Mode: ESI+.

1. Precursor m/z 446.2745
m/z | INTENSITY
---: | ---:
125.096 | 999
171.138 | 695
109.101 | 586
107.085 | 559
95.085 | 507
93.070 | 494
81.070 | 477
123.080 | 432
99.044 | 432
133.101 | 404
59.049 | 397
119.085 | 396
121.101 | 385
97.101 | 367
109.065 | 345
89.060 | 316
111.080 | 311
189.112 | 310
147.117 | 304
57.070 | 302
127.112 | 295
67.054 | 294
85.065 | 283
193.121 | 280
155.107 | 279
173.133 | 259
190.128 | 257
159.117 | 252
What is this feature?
C22H40NO8+; most likely C22H36O8 as [M+NH4]+. No structure assigned. Retention 5.6 min.
Assigned peaks: 189.112 = C9H17O4+; 173.133 = C13H17+; 171.138 = C10H19O2+; 159.117 = C12H15+; 155.107 = C9H15O2+; 147.117 = C11H15+; 133.101 = C10H13+; 127.112 = C8H15O+; 125.096 = C8H13O+; 123.080 = C8H11O+; 121.101 = C9H13+; 119.085 = C9H11+; 111.080 = C7H11O+; 109.101 = C8H13+; 109.065 = C7H9O+; 107.085 = C8H11+; 99.044 = C5H7O2+; 97.101 = C7H13+; 95.085 = C7H11+; 93.070 = C7H9+; 89.060 = C4H9O2+; 85.065 = C5H9O+; 81.070 = C6H9+; 67.054 = C5H7+; 59.049 = C3H7O+; 57.070 = C4H9+

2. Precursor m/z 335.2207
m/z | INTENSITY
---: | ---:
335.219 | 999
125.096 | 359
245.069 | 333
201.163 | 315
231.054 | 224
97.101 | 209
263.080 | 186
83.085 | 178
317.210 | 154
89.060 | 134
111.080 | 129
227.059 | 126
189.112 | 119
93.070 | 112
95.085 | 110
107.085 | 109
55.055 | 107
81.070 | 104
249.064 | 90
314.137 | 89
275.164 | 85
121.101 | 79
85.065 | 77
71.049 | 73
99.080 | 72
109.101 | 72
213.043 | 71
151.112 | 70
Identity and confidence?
Losses from the precursor: H2O to 317.210. Fragments with one fitting formula: 151.112 C10H15O+, 125.096 C8H13O+, 121.101 C9H13+, 111.080 C7H11O+, 109.101 C8H13+, 107.085 C8H11+, 99.080 C6H11O+, 97.101 C7H13+, 95.085 C7H11+, 93.070 C7H9+, 89.060 C4H9O2+, 85.065 C5H9O+, 83.085 C6H11+, 81.070 C6H9+, 71.049 C4H7O+, 55.055 C4H7+. Often a marker: 89.060 (polyethylene glycol unit); isomers are possible. Retention 5.6 min.

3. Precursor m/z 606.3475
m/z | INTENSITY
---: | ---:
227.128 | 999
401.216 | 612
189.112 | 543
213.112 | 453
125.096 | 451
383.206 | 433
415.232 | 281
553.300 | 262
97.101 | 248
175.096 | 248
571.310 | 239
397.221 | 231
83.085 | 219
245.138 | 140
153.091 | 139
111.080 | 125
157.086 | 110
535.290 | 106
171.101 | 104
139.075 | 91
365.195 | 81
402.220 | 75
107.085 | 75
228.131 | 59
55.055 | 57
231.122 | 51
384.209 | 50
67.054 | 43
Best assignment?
Best ion formula, uncertain: C29H52NO12+. Retention 5.6 min.
Assigned peaks: 571.310 = C29H47O11+; 553.300 = C29H45O10+; 535.290 = C29H43O9+; 415.232 = C21H35O8+; 401.216 = C20H33O8+; 397.221 = C21H33O7+; 383.206 = C20H31O7+; 245.138 = C12H21O5+; 231.122 = C11H19O5+; 227.128 = C12H19O4+; 213.112 = C11H17O4+; 189.112 = C9H17O4+; 175.096 = C8H15O4+; 171.101 = C9H15O3+; 157.086 = C8H13O3+; 153.091 = C9H13O2+; 139.075 = C8H11O2+; 125.096 = C8H13O+; 111.080 = C7H11O+; 107.085 = C8H11+; 97.101 = C7H13+; 83.085 = C6H11+; 67.054 = C5H7+; 55.055 = C4H7+

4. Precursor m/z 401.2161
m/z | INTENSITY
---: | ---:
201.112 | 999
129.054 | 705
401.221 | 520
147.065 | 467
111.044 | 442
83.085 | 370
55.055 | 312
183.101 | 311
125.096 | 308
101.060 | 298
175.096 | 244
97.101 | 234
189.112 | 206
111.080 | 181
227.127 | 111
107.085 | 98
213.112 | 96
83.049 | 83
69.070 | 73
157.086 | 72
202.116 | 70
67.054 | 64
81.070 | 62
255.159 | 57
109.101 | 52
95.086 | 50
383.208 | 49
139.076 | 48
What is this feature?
The ion at 201.112 would be the monomer if this is a proton-bound dimer. Tentative formulas, best first: C20H33O8+ (97% of fragment height). Top candidate: [M+H]+ of C20H32O8. Assuming C20H33O8+: main product ions: 255.159 C14H23O4+, 227.127 C12H19O4+, 213.112 C11H17O4+, 201.112 C10H17O4+, 189.112 C9H17O4+, 183.101 C10H15O3+, 175.096 C8H15O4+, 157.086 C8H13O3+, 147.065 C6H11O4+, 139.076 C8H11O2+, 129.054 C6H9O3+, 125.096 C8H13O+, 111.080 C7H11O+, 111.044 C6H7O2+, 109.101 C8H13+, 107.085 C8H11+, 101.060 C5H9O2+, 97.101 C7H13+, 95.086 C7H11+, 83.085 C6H11+, 83.049 C5H7O+, 81.070 C6H9+, 69.070 C5H9+, 67.054 C5H7+, 55.055 C4H7+. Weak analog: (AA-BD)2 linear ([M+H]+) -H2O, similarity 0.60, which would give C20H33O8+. Retention 5.6 min.

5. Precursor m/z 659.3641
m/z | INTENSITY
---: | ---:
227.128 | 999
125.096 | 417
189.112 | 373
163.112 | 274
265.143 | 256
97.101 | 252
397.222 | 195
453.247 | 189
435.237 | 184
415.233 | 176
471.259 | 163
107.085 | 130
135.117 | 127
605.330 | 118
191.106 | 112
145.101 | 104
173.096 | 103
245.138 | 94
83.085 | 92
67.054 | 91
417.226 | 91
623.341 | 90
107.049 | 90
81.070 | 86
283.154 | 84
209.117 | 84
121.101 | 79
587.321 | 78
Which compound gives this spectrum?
Tentative formulas, best first: C33H55O13+ (100% of fragment height). Top candidate: [M+H]+ of C33H54O13. Assuming C33H55O13+: fragments: 623.341 C33H51O11+, 605.330 C33H49O10+, 587.321 C33H47O9+, 471.259 C24H39O9+, 453.247 C24H37O8+, 435.237 C24H35O7+, 415.233 C21H35O8+, 397.222 C21H33O7+, 283.154 C15H23O5+, 265.143 C15H21O4+, 245.138 C12H21O5+, 227.128 C12H19O4+, 209.117 C12H17O3+, 191.106 C12H15O2+, 189.112 C9H17O4+, 173.096 C12H13O+, 163.112 C11H15O+, 145.101 C11H13+, 135.117 C10H15+, 125.096 C8H13O+, 121.101 C9H13+, 107.085 C8H11+, 107.049 C7H7O+, 97.101 C7H13+, 83.085 C6H11+, 81.070 C6H9+, 67.054 C5H7+. Retention 5.6 min.

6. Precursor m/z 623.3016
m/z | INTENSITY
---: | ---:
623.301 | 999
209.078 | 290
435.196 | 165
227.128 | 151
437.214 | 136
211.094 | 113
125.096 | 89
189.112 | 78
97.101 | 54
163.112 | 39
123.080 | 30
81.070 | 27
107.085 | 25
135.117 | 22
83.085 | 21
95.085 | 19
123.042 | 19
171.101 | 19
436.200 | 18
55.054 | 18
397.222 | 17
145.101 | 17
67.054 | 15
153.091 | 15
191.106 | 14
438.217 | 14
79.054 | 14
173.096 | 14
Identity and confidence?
Best ion formula, uncertain: C30H48NaO12+. Retention 5.6 min.
Assigned peaks: 623.301 = C30H48NaO12+ precursor; 437.214 = C21H34NaO8+; 397.222 = C21H33O7+; 227.128 = C12H19O4+; 211.094 = C9H16NaO4+; 209.078 = C9H14NaO4+; 191.106 = C12H15O2+; 189.112 = C9H17O4+; 173.096 = C12H13O+; 171.101 = C9H15O3+; 163.112 = C11H15O+; 153.091 = C9H13O2+; 145.101 = C11H13+; 135.117 = C10H15+; 125.096 = C8H13O+; 123.080 = C8H11O+; 123.042 = C5H8NaO2+; 107.085 = C8H11+; 97.101 = C7H13+; 95.085 = C7H11+; 83.085 = C6H11+; 81.070 = C6H9+; 79.054 = C6H7+; 67.054 = C5H7+; 55.054 = C4H7+

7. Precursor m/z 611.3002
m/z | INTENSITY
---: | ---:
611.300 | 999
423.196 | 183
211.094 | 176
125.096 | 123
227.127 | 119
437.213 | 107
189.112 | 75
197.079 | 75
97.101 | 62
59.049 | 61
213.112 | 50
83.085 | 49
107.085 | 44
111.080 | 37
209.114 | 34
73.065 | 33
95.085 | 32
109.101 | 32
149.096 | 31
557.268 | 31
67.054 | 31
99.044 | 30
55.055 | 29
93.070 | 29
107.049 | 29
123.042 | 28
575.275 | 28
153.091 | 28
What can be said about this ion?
Best ion formula, uncertain: C29H48NaO12+. Retention 5.7 min.
Assigned peaks: 611.300 = C29H48NaO12+ precursor; 437.213 = C21H34NaO8+; 227.127 = C12H19O4+; 213.112 = C11H17O4+; 211.094 = C9H16NaO4+; 209.114 = C10H18NaO3+; 197.079 = C8H14NaO4+; 189.112 = C9H17O4+; 153.091 = C9H13O2+; 149.096 = C10H13O+; 125.096 = C8H13O+; 123.042 = C5H8NaO2+; 111.080 = C7H11O+; 109.101 = C8H13+; 107.085 = C8H11+; 107.049 = C7H7O+; 99.044 = C5H7O2+; 97.101 = C7H13+; 95.085 = C7H11+; 93.070 = C7H9+; 83.085 = C6H11+; 73.065 = C4H9O+; 67.054 = C5H7+; 59.049 = C3H7O+; 55.055 = C4H7+

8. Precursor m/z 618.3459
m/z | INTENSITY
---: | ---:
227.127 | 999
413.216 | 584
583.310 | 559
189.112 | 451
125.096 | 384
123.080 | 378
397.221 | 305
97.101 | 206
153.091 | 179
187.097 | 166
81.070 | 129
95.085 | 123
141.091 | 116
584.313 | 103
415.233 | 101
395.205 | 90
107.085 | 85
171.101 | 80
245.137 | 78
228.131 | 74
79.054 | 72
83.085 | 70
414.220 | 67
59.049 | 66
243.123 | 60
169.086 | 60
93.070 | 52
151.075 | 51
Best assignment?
Fragments with one fitting formula: 171.101 C9H15O3+, 169.086 C9H13O3+, 141.091 C8H13O2+, 125.096 C8H13O+, 123.080 C8H11O+, 107.085 C8H11+, 97.101 C7H13+, 95.085 C7H11+, 93.070 C7H9+, 83.085 C6H11+, 81.070 C6H9+, 79.054 C6H7+, 59.049 C3H7O+. Tentative formulas, best first: C30H52NO12+ (94% of fragment height). Retention 5.7 min.

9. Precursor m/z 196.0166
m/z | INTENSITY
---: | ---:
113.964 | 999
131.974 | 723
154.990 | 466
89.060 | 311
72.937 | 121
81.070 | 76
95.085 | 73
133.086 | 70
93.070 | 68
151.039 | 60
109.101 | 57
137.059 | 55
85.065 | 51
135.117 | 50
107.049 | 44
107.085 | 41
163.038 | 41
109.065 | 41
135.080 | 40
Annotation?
Probably not a sample metabolite as such: iron adduct ion, FeC6H10N3O+. Retention 5.7 min.

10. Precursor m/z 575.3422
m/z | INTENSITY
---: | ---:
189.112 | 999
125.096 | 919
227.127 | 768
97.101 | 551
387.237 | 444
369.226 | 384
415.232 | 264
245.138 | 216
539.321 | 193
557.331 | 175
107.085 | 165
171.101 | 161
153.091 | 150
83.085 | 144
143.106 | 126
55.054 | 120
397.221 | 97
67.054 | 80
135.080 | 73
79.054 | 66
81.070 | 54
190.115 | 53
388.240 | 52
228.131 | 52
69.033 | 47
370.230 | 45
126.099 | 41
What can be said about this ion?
Best ion formula, uncertain: C29H51O11+. Retention 5.7 min.
Assigned peaks: 557.331 = C29H49O10+; 539.321 = C29H47O9+; 415.232 = C21H35O8+; 397.221 = C21H33O7+; 387.237 = C20H35O7+; 369.226 = C20H33O6+; 245.138 = C12H21O5+; 227.127 = C12H19O4+; 189.112 = C9H17O4+; 171.101 = C9H15O3+; 153.091 = C9H13O2+; 143.106 = C8H15O2+; 135.080 = C9H11O+; 125.096 = C8H13O+; 107.085 = C8H11+; 97.101 = C7H13+; 83.085 = C6H11+; 81.070 = C6H9+; 79.054 = C6H7+; 69.033 = C4H5O+; 67.054 = C5H7+; 55.054 = C4H7+

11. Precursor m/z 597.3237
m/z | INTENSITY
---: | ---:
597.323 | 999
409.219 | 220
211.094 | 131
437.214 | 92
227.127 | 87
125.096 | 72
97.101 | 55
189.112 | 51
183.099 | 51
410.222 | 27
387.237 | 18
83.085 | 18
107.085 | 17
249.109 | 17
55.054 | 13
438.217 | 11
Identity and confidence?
Best ion formula, uncertain: C29H50NaO11+. Retention 5.7 min.
Assigned peaks: 597.323 = C29H50NaO11+ precursor; 437.214 = C21H34NaO8+; 409.219 = C20H34NaO7+; 387.237 = C20H35O7+; 249.109 = C12H18NaO4+; 227.127 = C12H19O4+; 211.094 = C9H16NaO4+; 189.112 = C9H17O4+; 183.099 = C8H16NaO3+; 125.096 = C8H13O+; 107.085 = C8H11+; 97.101 = C7H13+; 83.085 = C6H11+; 55.054 = C4H7+

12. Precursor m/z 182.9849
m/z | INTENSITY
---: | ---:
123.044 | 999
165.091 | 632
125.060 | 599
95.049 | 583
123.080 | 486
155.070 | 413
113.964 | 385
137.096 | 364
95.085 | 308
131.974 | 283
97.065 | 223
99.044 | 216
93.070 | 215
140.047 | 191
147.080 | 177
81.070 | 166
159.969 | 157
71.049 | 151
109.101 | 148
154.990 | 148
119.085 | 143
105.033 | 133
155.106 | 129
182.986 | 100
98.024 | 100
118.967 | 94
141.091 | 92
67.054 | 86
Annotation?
Probably not a sample metabolite as such: iron adduct ion, FeC5H7N2O2+. A better scan would help confirm this. Retention 5.7 min.

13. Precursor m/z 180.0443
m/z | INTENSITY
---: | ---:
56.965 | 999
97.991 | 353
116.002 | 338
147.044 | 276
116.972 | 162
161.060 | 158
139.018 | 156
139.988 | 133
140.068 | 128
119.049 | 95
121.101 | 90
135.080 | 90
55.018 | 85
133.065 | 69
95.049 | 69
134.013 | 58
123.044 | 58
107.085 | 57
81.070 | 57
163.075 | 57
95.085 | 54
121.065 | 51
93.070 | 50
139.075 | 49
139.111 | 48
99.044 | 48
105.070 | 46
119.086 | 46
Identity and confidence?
Fragments with one fitting formula: 55.018 C3H3O+. Retention 5.7 min.

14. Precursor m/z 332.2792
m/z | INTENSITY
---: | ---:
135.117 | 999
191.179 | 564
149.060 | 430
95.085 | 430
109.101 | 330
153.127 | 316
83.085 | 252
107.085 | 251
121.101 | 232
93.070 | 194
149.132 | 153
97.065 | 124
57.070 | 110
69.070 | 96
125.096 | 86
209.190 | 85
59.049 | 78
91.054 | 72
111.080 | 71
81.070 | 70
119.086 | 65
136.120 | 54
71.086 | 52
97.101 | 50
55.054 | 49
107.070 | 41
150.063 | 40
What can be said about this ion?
C18H38NO4+; most likely C18H34O4 as [M+NH4]+. No structure assigned. Retention 5.7 min.
Structure candidates for C18H34O4 [M+NH4]+, most likely first: CC(C)CC(C)(C#CC(C)(CC(C)C)OCCO)OCCO (15%); not listed (85%)
Assigned peaks: 153.127 = C10H17O+; 149.132 = C11H17+; 135.117 = C10H15+; 125.096 = C8H13O+; 121.101 = C9H13+; 119.086 = C9H11+; 111.080 = C7H11O+; 109.101 = C8H13+; 107.085 = C8H11+; 107.070 = C4H11O3+; 97.101 = C7H13+; 97.065 = C6H9O+; 95.085 = C7H11+; 93.070 = C7H9+; 91.054 = C7H7+; 83.085 = C6H11+; 81.070 = C6H9+; 71.086 = C5H11+; 69.070 = C5H9+; 59.049 = C3H7O+; 57.070 = C4H9+; 55.054 = C4H7+

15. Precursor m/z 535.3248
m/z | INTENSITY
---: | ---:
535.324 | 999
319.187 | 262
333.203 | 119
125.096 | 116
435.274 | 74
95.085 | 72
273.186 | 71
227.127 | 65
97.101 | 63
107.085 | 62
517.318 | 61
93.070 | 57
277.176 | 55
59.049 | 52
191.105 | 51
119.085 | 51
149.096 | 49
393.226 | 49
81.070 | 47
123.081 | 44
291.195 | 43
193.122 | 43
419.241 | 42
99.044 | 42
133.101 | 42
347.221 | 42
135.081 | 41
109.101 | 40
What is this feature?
Fragments with one fitting formula: 149.096 C10H13O+, 135.081 C9H11O+, 133.101 C10H13+, 125.096 C8H13O+, 123.081 C8H11O+, 119.085 C9H11+, 109.101 C8H13+, 107.085 C8H11+, 99.044 C5H7O2+, 97.101 C7H13+, 95.085 C7H11+, 93.070 C7H9+, 81.070 C6H9+, 59.049 C3H7O+. Tentative formulas, best first: C28H48NaO8+ (86% of fragment height). Retention 5.7 min.

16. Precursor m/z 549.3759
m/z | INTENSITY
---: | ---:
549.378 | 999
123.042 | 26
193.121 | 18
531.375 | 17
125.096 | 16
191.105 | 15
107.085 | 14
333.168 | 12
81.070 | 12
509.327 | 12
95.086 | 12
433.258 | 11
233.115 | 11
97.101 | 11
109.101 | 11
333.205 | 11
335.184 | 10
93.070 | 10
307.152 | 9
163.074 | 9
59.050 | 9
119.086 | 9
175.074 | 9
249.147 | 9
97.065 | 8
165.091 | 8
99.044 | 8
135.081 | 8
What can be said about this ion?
Best ion formula, uncertain: C30H54NaO7+. Another ion of the same compound would help confirm this. Retention 5.7 min.
Assigned peaks: 549.378 = C30H54NaO7+ precursor; 333.168 = C17H26NaO5+; 233.115 = C12H18NaO3+; 191.105 = C10H16NaO2+; 175.074 = C9H12NaO2+; 165.091 = C10H13O2+; 135.081 = C9H11O+; 125.096 = C8H13O+; 123.042 = C5H8NaO2+; 119.086 = C9H11+; 109.101 = C8H13+; 107.085 = C8H11+; 99.044 = C5H7O2+; 97.101 = C7H13+; 97.065 = C6H9O+; 95.086 = C7H11+; 93.070 = C7H9+; 81.070 = C6H9+; 59.050 = C3H7O+

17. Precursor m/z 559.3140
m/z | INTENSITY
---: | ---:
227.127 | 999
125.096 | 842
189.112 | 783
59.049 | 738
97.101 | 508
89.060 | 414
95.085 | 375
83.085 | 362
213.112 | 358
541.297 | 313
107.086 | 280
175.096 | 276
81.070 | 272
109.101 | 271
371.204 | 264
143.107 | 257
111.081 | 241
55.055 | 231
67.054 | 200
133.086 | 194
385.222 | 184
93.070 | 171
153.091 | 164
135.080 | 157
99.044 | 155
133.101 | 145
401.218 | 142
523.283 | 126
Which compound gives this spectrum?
Fragments with one fitting formula: 143.107 C8H15O2+, 135.080 C9H11O+, 133.101 C10H13+, 133.086 C6H13O3+, 125.096 C8H13O+, 111.081 C7H11O+, 109.101 C8H13+, 107.086 C8H11+, 99.044 C5H7O2+, 97.101 C7H13+, 95.085 C7H11+, 93.070 C7H9+, 89.060 C4H9O2+, 83.085 C6H11+, 81.070 C6H9+, 67.054 C5H7+, 59.049 C3H7O+, 55.055 C4H7+. Often a marker: 133.086 (polyethylene glycol unit), 89.060 (polyethylene glycol unit); isomers are possible. Tentative formulas, best first: C25H51O11S+ (91% of fragment height). Retention 5.7 min.

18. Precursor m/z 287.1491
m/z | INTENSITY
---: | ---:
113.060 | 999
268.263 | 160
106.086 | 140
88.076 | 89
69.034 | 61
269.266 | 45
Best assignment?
[M+H]+ of C14H22O6; best candidate, uncertain: C=C(C)C(=O)OCCOCCOCCOC(=O)C(=C)C. Retention 5.7 min.
Structure candidates for C14H22O6 [M+H]+, most likely first: C=C(C)C(=O)OCCOCCOCCOC(=O)C(=C)C (64%); not listed (36%)
Assigned peaks: 113.060 = C6H9O2+; 69.034 = C4H5O+

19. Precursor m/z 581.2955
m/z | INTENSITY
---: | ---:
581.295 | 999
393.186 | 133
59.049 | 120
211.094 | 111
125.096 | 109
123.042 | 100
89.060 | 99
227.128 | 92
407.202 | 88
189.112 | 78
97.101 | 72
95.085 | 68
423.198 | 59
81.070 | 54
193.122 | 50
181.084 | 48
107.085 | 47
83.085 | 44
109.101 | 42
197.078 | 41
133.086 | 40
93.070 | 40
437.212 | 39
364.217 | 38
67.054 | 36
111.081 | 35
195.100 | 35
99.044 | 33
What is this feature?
Fragments with one fitting formula: 133.086 C6H13O3+, 125.096 C8H13O+, 111.081 C7H11O+, 109.101 C8H13+, 107.085 C8H11+, 99.044 C5H7O2+, 97.101 C7H13+, 95.085 C7H11+, 93.070 C7H9+, 89.060 C4H9O2+, 83.085 C6H11+, 81.070 C6H9+, 67.054 C5H7+, 59.049 C3H7O+. Often a marker: 133.086 (polyethylene glycol unit), 89.060 (polyethylene glycol unit); isomers are possible. Retention 5.7 min.

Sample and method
Source given for the study: built environment
MS platform: Q Exactive
Setting: office building
Method: C18 positive ESI Q Exactive Plus
Material: cloth surface swab
Extract: 50% ethanol
Surface location: floor_addIfOfficeOrLab
Title: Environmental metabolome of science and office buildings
